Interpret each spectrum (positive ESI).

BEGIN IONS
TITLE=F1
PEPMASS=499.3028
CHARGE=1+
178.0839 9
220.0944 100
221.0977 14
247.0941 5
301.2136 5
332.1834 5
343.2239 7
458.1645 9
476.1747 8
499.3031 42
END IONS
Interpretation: Likely formula C28H44O6 ([M+Na]+, ion C28H44NaO6+). Estimated probability 0.77. Retention time: 437 s.
Peak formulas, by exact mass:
247.0941 C12H16NaO4+
301.2136 C18H30NaO2+
343.2239 C20H32NaO3+
499.3031 precursor

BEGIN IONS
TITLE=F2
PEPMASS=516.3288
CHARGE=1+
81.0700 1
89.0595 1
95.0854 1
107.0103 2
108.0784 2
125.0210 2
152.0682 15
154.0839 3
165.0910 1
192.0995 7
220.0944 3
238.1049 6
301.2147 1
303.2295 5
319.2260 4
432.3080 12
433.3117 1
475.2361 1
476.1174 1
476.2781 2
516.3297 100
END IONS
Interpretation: Tentative composition C28H47NNaO6+. Estimated probability 0.51. Retention time: 436 s.
Peak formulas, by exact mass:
81.0700 C6H9+
95.0854 C7H11+
107.0103 C4H4NaO2+
108.0784 C5H11NNa+
125.0210 C4H6NaO3+
152.0682 C6H11NNaO2+
154.0839 C6H13NNaO2+
165.0910 C10H13O2+
192.0995 C9H15NNaO2+
220.0944 C10H15NNaO3+
238.1049 C10H17NNaO4+
301.2147 C18H30NaO2+
303.2295 C18H32NaO2+
319.2260 C20H31O3+
432.3080 C24H43NNaO4+
516.3297 precursor

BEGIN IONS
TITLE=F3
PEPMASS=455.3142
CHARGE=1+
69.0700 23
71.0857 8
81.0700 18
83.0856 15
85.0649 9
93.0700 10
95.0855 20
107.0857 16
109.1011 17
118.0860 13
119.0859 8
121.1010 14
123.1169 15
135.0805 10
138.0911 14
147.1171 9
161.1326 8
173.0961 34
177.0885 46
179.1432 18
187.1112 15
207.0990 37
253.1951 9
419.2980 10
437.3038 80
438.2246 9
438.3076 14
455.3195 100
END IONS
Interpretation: Mass differences fit H2O to 437.3038. Low-mass fragments fit 161.1326 C12H17+, 147.1171 C11H15+, 138.0911 C8H12NO+, 135.0805 C9H11O+, 123.1169 C9H15+, 121.1010 C9H13+, 119.0859 C9H11+, 118.0860 C5H12NO2+, 109.1011 C8H13+, 107.0857 C8H11+, 95.0855 C7H11+, 93.0700 C7H9+, 85.0649 C5H9O+, 83.0856 C6H11+, 81.0700 C6H9+, 71.0857 C5H11+, 69.0700 C5H9+. Retention time: 402 s.

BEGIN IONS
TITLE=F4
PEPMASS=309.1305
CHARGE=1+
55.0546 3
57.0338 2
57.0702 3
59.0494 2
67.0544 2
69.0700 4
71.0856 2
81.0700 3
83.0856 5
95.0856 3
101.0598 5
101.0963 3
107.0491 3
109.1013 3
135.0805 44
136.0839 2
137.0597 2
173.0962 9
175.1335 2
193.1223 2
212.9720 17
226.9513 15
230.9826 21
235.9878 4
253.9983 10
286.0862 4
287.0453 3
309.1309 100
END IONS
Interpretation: Tentative composition C14H22NaO6+. A better scan would help confirm this. Retention time: 404 s.

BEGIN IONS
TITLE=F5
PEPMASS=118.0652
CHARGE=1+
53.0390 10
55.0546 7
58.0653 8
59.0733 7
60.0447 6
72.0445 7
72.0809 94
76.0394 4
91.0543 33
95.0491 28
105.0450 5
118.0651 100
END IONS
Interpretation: Tentative composition C8H8N+. Retention time: 405 s.

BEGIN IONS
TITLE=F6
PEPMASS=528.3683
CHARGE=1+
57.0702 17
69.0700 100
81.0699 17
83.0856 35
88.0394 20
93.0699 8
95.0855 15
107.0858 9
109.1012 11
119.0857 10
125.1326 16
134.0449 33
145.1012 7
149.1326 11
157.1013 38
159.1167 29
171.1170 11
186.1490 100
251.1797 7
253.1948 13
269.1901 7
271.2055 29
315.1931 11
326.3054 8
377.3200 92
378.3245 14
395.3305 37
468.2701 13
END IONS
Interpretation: Tentative composition C32H50NO5+. Another ion of the same compound would help confirm this. Estimated probability 0.85. Retention time: 403 s.
Peak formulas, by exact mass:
57.0702 C4H9+
69.0700 C5H9+
81.0699 C6H9+
83.0856 C6H11+
88.0394 C3H6NO2+
93.0699 C7H9+
95.0855 C7H11+
107.0858 C8H11+
109.1012 C8H13+
119.0857 C9H11+
125.1326 C9H17+
134.0449 C4H8NO4+
145.1012 C11H13+
149.1326 C11H17+
157.1013 C12H13+
159.1167 C12H15+
171.1170 C13H15+
186.1490 C10H20NO2+
251.1797 C19H23+
253.1948 C19H25+
269.1901 C19H25O+
271.2055 C19H27O+
326.3054 C20H40NO2+
377.3200 C28H41+
395.3305 C28H43O+

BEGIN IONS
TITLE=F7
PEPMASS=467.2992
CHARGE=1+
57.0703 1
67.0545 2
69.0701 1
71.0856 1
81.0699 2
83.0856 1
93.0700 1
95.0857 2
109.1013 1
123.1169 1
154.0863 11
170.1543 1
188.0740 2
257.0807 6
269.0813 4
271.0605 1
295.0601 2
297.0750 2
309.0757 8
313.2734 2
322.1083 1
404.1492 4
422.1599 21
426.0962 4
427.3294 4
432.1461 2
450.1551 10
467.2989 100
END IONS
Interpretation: Tentative composition C24H44NaO7+. Another ion of the same compound would help confirm this. Retention time: 405 s.

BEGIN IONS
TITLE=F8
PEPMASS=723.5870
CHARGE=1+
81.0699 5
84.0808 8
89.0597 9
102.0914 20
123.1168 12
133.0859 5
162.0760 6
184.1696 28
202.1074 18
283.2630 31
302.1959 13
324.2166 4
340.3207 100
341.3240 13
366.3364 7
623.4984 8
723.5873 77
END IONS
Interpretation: Tentative composition C42H79N2O7+. A better scan would help confirm this. Estimated probability 0.69. Retention time: 407 s.
Peak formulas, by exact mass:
81.0699 C6H9+
84.0808 C5H10N+
102.0914 C5H12NO+
123.1168 C9H15+
162.0760 C6H12NO4+
184.1696 C11H22NO+
202.1074 C9H16NO4+
283.2630 C18H35O2+
302.1959 C15H28NO5+
324.2166 C18H30NO4+
340.3207 C21H42NO2+
366.3364 C23H44NO2+
623.4984 C36H67N2O6+
723.5873 precursor
Structure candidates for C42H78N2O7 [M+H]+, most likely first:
CCCCCCCCCCCCCCCC(=O)OCCN1C(C)(C)CC(OC(=O)CCC(=O)OC2CC(C)(C)N(CCO)C(C)(C)C2)CC1(C)C (in silico) 12%
something else 88%

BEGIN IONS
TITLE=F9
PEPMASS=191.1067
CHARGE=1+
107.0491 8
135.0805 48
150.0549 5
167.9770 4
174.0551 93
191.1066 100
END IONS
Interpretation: Ion formula C12H15O2+; adduct and structure open. A better scan would help confirm this. Retention time: 403 s.

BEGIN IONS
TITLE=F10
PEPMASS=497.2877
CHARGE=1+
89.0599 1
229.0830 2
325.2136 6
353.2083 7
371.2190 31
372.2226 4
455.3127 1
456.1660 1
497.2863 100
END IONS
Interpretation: Likely formula C28H42O6 ([M+Na]+, ion C28H42NaO6+). Class: Prenol lipids. Estimated probability 0.83. Retention time: 409 s.
Peak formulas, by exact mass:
229.0830 C12H14NaO3+
325.2136 C20H30NaO2+
353.2083 C21H30NaO3+
371.2190 C21H32NaO4+
497.2863 precursor

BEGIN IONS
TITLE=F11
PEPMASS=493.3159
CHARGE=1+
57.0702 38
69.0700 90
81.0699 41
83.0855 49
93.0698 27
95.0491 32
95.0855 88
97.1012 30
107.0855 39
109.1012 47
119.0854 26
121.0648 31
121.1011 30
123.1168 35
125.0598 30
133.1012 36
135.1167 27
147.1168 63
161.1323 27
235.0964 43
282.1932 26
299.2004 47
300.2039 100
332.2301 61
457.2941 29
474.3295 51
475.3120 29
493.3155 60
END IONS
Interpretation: Likely formula C28H44O7 ([M+H]+, ion C28H45O7+). Estimated probability 0.73. Retention time: 408 s.
Peak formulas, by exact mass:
57.0702 C4H9+
69.0700 C5H9+
81.0699 C6H9+
83.0855 C6H11+
93.0698 C7H9+
95.0491 C6H7O+
95.0855 C7H11+
97.1012 C7H13+
107.0855 C8H11+
109.1012 C8H13+
119.0854 C9H11+
121.0648 C8H9O+
121.1011 C9H13+
123.1168 C9H15+
125.0598 C7H9O2+
133.1012 C10H13+
135.1167 C10H15+
147.1168 C11H15+
161.1323 C12H17+
235.0964 C13H15O4+
299.2004 C20H27O2+
457.2941 C28H41O5+
493.3155 precursor

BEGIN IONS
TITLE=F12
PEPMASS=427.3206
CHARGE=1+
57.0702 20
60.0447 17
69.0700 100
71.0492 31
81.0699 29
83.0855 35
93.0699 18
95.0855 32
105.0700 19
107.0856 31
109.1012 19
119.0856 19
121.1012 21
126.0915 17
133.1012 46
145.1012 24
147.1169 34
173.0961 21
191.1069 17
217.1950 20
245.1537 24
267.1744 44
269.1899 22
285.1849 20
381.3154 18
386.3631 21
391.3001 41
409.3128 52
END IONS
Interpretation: Mass differences fit 2 H2O to 391.3001, CH2O2 to 381.3154. Low-mass fragments fit 147.1169 C11H15+, 145.1012 C11H13+, 133.1012 C10H13+, 126.0915 C7H12NO+, 121.1012 C9H13+, 119.0856 C9H11+, 109.1012 C8H13+, 107.0856 C8H11+, 105.0700 C8H9+, 95.0855 C7H11+, 93.0699 C7H9+, 83.0855 C6H11+, 81.0699 C6H9+, 71.0492 C4H7O+, 69.0700 C5H9+, 60.0447 C2H6NO+, 57.0702 C4H9+. Retention time: 430 s.

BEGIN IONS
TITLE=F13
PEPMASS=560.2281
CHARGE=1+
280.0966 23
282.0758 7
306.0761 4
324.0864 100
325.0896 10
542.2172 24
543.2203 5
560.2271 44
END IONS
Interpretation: Likely formula C32H33NO8 ([M+H]+, ion C32H34NO8+). A better scan would help confirm this. Estimated probability 0.77. Retention time: 407 s.
Peak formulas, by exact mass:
280.0966 C17H14NO3+
282.0758 C16H12NO4+
306.0761 C18H12NO4+
324.0864 C18H14NO5+
542.2172 C32H32NO7+
560.2271 precursor

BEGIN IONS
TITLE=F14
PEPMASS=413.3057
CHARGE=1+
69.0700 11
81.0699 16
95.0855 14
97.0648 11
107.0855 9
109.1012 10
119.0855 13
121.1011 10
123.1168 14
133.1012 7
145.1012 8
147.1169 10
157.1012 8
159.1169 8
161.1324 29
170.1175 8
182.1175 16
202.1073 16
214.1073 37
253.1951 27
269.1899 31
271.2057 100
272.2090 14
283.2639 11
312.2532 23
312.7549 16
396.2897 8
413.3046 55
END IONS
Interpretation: Likely formula C27H40O3 ([M+H]+, ion C27H41O3+). Estimated probability 0.76. Retention time: 411 s.
Peak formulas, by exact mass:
69.0700 C5H9+
81.0699 C6H9+
95.0855 C7H11+
97.0648 C6H9O+
107.0855 C8H11+
109.1012 C8H13+
119.0855 C9H11+
121.1011 C9H13+
123.1168 C9H15+
133.1012 C10H13+
145.1012 C11H13+
147.1169 C11H15+
157.1012 C12H13+
159.1169 C12H15+
161.1324 C12H17+
253.1951 C19H25+
269.1899 C19H25O+
271.2057 C19H27O+
283.2639 C18H35O2+
413.3046 precursor

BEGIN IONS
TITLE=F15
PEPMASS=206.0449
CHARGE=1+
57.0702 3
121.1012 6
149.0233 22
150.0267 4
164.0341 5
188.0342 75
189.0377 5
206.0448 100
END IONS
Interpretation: Likely formula C10H7NO4 ([M+H]+, ion C10H8NO4+). Estimated probability 0.84. Retention time: 417 s.
Peak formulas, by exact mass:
149.0233 C8H5O3+
164.0341 C8H6NO3+
188.0342 C10H6NO3+
206.0448 precursor

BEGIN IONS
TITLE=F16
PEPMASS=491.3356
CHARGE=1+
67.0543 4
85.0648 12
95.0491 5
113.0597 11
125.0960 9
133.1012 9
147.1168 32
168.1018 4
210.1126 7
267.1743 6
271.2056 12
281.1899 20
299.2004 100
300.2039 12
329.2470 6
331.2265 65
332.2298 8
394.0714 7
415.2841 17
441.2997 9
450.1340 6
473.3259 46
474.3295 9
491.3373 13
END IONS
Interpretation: Likely formula C29H46O6 ([M+H]+, ion C29H47O6+). Estimated probability 0.81. Retention time: 409 s.
Peak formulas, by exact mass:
67.0543 C5H7+
85.0648 C5H9O+
95.0491 C6H7O+
113.0597 C6H9O2+
125.0960 C8H13O+
133.1012 C10H13+
147.1168 C11H15+
267.1743 C19H23O+
271.2056 C19H27O+
299.2004 C20H27O2+
329.2470 C22H33O2+
331.2265 C21H31O3+
415.2841 C26H39O4+
441.2997 C28H41O4+
473.3259 C29H45O5+
491.3373 precursor

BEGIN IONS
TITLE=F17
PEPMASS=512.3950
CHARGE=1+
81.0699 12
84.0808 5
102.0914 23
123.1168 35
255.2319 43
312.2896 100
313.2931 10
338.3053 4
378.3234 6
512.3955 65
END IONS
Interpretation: Likely formula C29H53NO6 ([M+H]+, ion C29H54NO6+). Estimated probability 0.76. Retention time: 407 s.
Peak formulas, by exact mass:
81.0699 C6H9+
84.0808 C5H10N+
102.0914 C5H12NO+
123.1168 C9H15+
255.2319 C16H31O2+
312.2896 C19H38NO2+
338.3053 C21H40NO2+
512.3955 precursor
Structure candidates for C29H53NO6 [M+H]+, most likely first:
CCCCCCCCCCCCCC(=O)OCCN1C(C)(C)CC(OC(=O)CCC(=O)O)CC1(C)C (in silico) 17%
something else 83%

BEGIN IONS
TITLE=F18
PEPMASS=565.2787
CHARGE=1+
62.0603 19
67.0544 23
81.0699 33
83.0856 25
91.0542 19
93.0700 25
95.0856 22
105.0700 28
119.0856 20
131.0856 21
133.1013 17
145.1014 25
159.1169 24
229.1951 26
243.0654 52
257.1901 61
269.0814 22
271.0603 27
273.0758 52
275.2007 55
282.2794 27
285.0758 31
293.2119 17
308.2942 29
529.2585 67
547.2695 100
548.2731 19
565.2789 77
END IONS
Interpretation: Tentative composition C33H41O8+. Estimated probability 0.81. Retention time: 434 s.
Peak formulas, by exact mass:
67.0544 C5H7+
81.0699 C6H9+
83.0856 C6H11+
91.0542 C7H7+
93.0700 C7H9+
95.0856 C7H11+
105.0700 C8H9+
119.0856 C9H11+
131.0856 C10H11+
133.1013 C10H13+
145.1014 C11H13+
159.1169 C12H15+
229.1951 C17H25+
243.0654 C14H11O4+
257.1901 C18H25O+
269.0814 C16H13O4+
271.0603 C15H11O5+
273.0758 C15H13O5+
275.2007 C18H27O2+
285.0758 C16H13O5+
293.2119 C18H29O3+
529.2585 C33H37O6+
547.2695 C33H39O7+
565.2789 precursor

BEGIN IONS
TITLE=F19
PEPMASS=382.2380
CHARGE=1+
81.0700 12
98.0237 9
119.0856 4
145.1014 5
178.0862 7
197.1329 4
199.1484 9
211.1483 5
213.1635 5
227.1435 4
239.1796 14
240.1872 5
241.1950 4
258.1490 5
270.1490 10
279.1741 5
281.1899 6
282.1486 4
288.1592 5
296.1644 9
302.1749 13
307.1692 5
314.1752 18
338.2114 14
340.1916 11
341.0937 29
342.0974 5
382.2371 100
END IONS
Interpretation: Ion formula C24H32NO3+; adduct and structure open. Estimated probability 1.00. Retention time: 404 s.
Peak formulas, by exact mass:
81.0700 C6H9+
98.0237 C4H4NO2+
119.0856 C9H11+
145.1014 C11H13+
178.0862 C10H12NO2+
197.1329 C15H17+
199.1484 C15H19+
211.1483 C16H19+
213.1635 C16H21+
227.1435 C16H19O+
239.1796 C18H23+
240.1872 C18H24+•
241.1950 C18H25+
258.1490 C16H20NO2+
270.1490 C17H20NO2+
279.1741 C20H23O+
281.1899 C20H25O+
282.1486 C18H20NO2+
288.1592 C17H22NO3+
296.1644 C19H22NO2+
302.1749 C18H24NO3+
307.1692 C21H23O2+
314.1752 C19H24NO3+
338.2114 C22H28NO2+
340.1916 C21H26NO3+
382.2371 precursor
Structure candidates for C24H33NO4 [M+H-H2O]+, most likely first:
Altersetin, CC=CC=CC1C=CC2CC(C)CCC2C1(C)C(O)=C1C(=O)NC(C(C)O)C1=O 30%
something else 70%

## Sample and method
Organism or sample type: Alternaria
MS platform: Q Exactive
Study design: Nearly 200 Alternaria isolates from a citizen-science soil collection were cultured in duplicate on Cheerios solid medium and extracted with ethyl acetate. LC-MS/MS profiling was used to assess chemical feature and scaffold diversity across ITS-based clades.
Extract: ethyl acetate
Method: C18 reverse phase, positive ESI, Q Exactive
Time: 3 weeks
Material: fungal culture extract
Data set: Chemical and Genetic Fungal Diversity
